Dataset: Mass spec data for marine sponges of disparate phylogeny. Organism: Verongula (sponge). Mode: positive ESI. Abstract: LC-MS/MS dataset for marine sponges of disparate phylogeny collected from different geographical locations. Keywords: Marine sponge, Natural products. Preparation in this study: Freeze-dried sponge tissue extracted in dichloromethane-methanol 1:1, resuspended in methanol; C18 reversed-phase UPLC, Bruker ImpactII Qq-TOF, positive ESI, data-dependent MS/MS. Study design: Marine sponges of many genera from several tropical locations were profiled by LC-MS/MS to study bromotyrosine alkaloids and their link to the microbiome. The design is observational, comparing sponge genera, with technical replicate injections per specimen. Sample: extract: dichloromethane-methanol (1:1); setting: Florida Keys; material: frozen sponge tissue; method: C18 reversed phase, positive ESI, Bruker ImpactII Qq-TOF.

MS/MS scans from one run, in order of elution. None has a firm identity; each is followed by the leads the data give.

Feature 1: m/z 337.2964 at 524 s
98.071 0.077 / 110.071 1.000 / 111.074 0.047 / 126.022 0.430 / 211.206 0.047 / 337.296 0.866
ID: C19H37N4O+; most likely C19H36N4O as [M+H]+. No structure assigned. This scan alone may not settle the call.
Possible structures for C19H36N4O [M+H]+ (probability): 11% CCCCCCCCCCCCCC(=O)NCCc1cnc(N)[nH]1 (in silico) | 89% other

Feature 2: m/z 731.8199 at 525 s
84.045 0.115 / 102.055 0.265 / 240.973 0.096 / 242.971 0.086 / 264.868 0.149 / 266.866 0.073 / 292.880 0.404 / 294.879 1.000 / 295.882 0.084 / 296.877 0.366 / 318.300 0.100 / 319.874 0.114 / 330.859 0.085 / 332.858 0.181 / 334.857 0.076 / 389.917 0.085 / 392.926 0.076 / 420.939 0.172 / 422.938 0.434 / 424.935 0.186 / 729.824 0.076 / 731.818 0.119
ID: Low-mass fragments fit 102.055 C4H8NO2+, 84.045 C4H6NO+.

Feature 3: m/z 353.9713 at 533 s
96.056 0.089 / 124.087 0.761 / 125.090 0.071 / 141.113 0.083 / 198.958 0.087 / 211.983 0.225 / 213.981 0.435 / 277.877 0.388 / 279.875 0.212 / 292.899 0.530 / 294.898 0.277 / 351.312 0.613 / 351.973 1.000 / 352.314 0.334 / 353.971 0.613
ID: Reads as inorganic or metal-containing ion.

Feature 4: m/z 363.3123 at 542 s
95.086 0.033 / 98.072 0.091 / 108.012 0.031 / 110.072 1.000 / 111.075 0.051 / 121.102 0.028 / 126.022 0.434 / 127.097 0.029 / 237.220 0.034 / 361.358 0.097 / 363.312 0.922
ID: Ion formula probably C21H39N4O+.
Possible structures for C21H38N4O [M+H]+ (probability): 12% CCCCCCC=CCCCCCCCC(=O)NCCc1cnc(N)[nH]1 (in silico) | 88% other

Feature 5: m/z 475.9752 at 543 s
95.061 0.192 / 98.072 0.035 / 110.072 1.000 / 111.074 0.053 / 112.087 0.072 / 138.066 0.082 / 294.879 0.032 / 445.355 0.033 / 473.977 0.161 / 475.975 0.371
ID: Low-mass fragments fit 138.066 C6H8N3O+, 112.087 C5H10N3+, 110.072 C5H8N3+, 95.061 C5H7N2+. Possible markers: 110.072 (histidine immonium).

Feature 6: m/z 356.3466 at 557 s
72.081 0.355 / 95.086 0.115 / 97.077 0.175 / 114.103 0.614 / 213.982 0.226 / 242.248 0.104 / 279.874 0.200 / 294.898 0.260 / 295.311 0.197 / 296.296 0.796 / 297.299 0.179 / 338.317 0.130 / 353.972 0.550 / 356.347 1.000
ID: Low-mass fragments fit 114.103 C5H12N3+, 97.077 C5H9N2+, 95.086 C7H11+, 72.081 C4H10N+.

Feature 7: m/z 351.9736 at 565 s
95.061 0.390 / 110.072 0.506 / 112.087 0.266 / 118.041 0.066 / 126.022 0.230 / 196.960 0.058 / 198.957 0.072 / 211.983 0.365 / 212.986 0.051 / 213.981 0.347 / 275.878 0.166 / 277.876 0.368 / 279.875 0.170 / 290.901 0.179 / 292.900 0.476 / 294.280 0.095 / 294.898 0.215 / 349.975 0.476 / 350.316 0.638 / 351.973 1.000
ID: Reads as inorganic or metal-containing ion.

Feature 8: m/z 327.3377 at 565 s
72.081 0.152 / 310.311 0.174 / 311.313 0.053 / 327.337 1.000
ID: Losses from the precursor: NH3 to 310.311. Fragment formulas: 310.311 C20H40NO+, 72.081 C4H10N+. Likely palmitoylputrescine, CCCCCCCCCCCCCCCC(=O)NCCCCN or a close isomer (C20H42N2O, [M+H]+).
Possible structures for C20H42N2O [M+H]+ (probability): 72% palmitoylputrescine, CCCCCCCCCCCCCCCC(=O)NCCCCN | 28% other

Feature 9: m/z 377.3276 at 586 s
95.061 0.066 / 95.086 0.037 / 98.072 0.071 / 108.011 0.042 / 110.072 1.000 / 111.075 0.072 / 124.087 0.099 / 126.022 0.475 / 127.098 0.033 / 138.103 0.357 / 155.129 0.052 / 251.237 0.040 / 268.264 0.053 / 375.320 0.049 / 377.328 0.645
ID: Low-mass fragments fit 155.129 C7H15N4+, 138.103 C7H12N3+, 124.087 C6H10N3+, 110.072 C5H8N3+, 95.061 C5H7N2+. Possible markers: 110.072 (histidine immonium).

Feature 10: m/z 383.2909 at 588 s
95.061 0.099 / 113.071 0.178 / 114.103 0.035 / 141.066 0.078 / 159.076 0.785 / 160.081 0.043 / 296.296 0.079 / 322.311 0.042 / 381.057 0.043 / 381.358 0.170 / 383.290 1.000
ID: Low-mass fragments fit 159.076 C6H11N2O3+, 141.066 C6H9N2O2+, 113.071 C5H9N2O+, 95.061 C5H7N2+. Candidate ion formulas, none certain: C21H39N2O4+, score 0.86. The first would be C21H38N2O4 as [M+H]+.

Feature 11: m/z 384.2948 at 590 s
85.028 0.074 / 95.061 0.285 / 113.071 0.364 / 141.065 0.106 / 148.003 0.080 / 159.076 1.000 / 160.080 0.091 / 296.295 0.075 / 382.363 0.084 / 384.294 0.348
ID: Low-mass fragments fit 159.076 C6H11N2O3+, 113.071 C5H9N2O+, 95.061 C5H7N2+, 85.028 C4H5O2+.

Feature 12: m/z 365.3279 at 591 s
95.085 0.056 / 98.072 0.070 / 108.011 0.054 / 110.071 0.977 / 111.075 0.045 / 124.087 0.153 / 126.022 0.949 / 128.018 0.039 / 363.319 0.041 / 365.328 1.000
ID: C21H41N4O+; most likely C21H40N4O as [M+H]+. No structure assigned. This scan alone may not settle the call.
Possible structures for C21H40N4O [M+H]+ (probability): 14% CCCCCCCCCCCCCCC(=O)NCCCc1cnc(N)[nH]1 (in silico) | 86% other

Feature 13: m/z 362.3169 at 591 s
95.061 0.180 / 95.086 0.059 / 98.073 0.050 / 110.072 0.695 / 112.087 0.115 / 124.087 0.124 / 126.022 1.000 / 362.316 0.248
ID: Peaks explained: 124.087 C6H10N3+, 110.072 C5H8N3+, 95.061 C5H7N2+. The ion is C22H40N3O+.
Possible structures for C22H41N3O2 [M+H-H2O]+ (probability): 47% 2-(hexadecylamino)-3-(1H-imidazol-5-yl)propanoic acid, CCCCCCCCCCCCCCCCNC(Cc1cnc[nH]1)C(=O)O | 3% CCCCCCCCCCCCCCC(C)NC(Cc1cnc[nH]1)C(=O)O (in silico) | 50% other

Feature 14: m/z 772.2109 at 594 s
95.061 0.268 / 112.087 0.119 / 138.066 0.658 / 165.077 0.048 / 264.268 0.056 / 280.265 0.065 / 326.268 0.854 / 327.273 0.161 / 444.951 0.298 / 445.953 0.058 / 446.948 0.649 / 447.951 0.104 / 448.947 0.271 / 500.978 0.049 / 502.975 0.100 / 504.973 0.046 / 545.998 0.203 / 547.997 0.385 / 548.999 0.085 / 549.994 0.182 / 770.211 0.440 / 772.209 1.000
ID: Low-mass fragments fit 138.066 C6H8N3O+, 112.087 C5H10N3+, 95.061 C5H7N2+.

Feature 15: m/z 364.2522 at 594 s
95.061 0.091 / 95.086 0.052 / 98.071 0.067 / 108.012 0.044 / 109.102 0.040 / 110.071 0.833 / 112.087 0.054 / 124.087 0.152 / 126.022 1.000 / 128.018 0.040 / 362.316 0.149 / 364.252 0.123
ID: Fragments: 126.022 C2H8NO3S+, 108.012 C2H6NO2S+, 95.086 C7H11+. Likely Tau-C16:0, CCCCCCCCCCCCCCCC(=O)NCCS(=O)(=O)O or a close isomer (C18H37NO4S, [M+H]+).

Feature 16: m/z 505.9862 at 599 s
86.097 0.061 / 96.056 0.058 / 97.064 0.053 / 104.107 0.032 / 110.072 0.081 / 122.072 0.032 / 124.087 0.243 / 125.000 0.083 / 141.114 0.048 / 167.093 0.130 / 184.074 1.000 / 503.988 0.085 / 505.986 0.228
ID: Low-mass fragments fit 124.087 C6H10N3+, 110.072 C5H8N3+, 86.097 C5H12N+.

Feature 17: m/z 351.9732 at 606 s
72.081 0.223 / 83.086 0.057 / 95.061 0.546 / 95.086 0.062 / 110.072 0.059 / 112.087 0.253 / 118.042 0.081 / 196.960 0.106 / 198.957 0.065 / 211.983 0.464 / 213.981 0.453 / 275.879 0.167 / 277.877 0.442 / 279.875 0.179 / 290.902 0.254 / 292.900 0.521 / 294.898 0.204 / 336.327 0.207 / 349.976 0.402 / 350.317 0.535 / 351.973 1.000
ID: Reads as inorganic or metal-containing ion.

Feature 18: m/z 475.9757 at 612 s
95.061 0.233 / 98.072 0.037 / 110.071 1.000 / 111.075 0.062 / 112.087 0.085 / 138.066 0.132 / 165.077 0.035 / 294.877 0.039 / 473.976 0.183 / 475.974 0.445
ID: Low-mass fragments fit 138.066 C6H8N3O+, 112.087 C5H10N3+, 110.071 C5H8N3+, 95.061 C5H7N2+. Possible markers: 110.071 (histidine immonium).

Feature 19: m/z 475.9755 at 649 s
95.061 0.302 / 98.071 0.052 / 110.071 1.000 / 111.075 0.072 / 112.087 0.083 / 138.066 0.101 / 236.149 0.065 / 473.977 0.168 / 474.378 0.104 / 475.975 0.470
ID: Low-mass fragments fit 138.066 C6H8N3O+, 112.087 C5H10N3+, 110.071 C5H8N3+, 98.071 C4H8N3+, 95.061 C5H7N2+. Possible markers: 110.071 (histidine immonium).

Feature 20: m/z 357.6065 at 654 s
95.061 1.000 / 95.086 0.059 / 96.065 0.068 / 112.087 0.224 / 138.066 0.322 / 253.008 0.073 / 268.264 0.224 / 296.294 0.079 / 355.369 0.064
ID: Low-mass fragments fit 138.066 C6H8N3O+, 112.087 C5H10N3+, 95.086 C7H11+, 95.061 C5H7N2+.

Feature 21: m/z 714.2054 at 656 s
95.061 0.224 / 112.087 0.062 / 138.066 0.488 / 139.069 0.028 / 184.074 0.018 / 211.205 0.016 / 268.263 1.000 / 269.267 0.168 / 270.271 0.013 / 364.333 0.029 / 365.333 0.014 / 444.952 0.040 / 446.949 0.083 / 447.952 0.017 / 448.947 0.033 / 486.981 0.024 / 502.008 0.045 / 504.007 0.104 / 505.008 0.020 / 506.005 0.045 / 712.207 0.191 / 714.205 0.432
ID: Low-mass fragments fit 138.066 C6H8N3O+, 112.087 C5H10N3+, 95.061 C5H7N2+.

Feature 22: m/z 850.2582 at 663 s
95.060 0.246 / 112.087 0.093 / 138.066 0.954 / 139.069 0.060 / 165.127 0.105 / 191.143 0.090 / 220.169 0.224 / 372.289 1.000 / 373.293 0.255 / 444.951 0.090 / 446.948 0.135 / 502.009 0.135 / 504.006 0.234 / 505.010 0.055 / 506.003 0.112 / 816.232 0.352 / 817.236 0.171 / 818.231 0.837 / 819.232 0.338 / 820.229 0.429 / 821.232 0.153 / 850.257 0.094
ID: Losses from the precursor: CH4O to 818.231. Low-mass fragments fit 138.066 C6H8N3O+, 112.087 C5H10N3+, 95.060 C5H7N2+.
